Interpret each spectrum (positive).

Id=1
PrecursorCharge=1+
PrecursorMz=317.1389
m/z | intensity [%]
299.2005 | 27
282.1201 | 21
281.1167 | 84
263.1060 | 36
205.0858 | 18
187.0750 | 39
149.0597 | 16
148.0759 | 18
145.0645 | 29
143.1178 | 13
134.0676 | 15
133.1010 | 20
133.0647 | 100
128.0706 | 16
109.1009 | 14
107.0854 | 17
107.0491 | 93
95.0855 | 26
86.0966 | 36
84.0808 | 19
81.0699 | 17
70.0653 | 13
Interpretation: Neutral losses: 2 H2O to 281.1167. By mass alone: 133.1010 C10H13+, 109.1009 C8H13+, 107.0854 C8H11+, 95.0855 C7H11+, 86.0966 C5H12N+, 84.0808 C5H10N+, 81.0699 C6H9+, 70.0653 C4H8N+. Commonly read as 86.0966 (leucine or isoleucine immonium), 84.0808 (lysine or pipecolate immonium), though other structures fit. Formula: undetermined. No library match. Retention 2.7 min.

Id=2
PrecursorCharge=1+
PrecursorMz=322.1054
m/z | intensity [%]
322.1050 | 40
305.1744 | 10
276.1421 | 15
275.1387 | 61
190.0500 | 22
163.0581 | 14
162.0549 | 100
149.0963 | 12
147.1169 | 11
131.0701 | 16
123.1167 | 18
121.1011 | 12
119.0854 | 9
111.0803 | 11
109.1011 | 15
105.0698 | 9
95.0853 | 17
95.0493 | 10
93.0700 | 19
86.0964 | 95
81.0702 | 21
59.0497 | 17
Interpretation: [M+Na]+ of C17H17NO4; best candidate, uncertain: n-trans-caffeoyltyramine, O=C(C=Cc1ccc(O)c(O)c1)NCCc1ccc(O)cc1. This ion alone may not settle the call. Retention 2.8 min.
Peaks:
- 59.0497 C3H7O+
- 81.0702 C6H9+
- 86.0964 C5H12N+
- 93.0700 C7H9+
- 95.0493 C6H7O+
- 95.0853 C7H11+
- 105.0698 C8H9+
- 109.1011 C8H13+
- 111.0803 C7H11O+
- 119.0854 C9H11+
- 121.1011 C9H13+
- 131.0701 C6H11O3+
- 147.1169 C11H15+
- 149.0963 C10H13O+
- 162.0549 C9H8NO2+
- 190.0500 C10H8NO3+
- 322.1050 C17H17NNaO4+ (precursor)

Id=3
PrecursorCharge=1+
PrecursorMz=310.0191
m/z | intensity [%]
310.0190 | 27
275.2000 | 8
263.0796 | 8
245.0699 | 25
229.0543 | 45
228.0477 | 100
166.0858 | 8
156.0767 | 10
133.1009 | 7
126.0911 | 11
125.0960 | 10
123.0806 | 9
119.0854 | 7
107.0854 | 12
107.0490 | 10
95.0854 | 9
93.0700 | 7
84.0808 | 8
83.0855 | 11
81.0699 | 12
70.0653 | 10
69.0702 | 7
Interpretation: By mass alone: 107.0854 C8H11+, 95.0854 C7H11+, 93.0700 C7H9+, 84.0808 C5H10N+, 83.0855 C6H11+, 81.0699 C6H9+, 70.0653 C4H8N+, 69.0702 C5H9+. Formula: undetermined. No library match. Retention 2.8 min.

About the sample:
Species: Mus musculus
Instrument: Q Exactive
Strain: C57BL/6N
Material: feces
Method: C18 UHPLC, Q Exactive, positive mode
Data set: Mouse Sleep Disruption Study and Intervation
